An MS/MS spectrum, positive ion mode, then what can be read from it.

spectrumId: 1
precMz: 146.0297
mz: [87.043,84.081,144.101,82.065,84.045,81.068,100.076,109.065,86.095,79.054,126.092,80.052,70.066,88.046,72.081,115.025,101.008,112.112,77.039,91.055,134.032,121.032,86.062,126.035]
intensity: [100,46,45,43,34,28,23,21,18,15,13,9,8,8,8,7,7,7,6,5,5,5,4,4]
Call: No confident match or formula. RT 13 s.

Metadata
Study organism: Homo sapiens
Instrument: maXis
Sample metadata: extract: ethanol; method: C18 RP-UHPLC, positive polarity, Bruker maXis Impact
Study: CIAO C18-LC-MS/MS Positive Polarity
Keywords: fecal, plasma, food
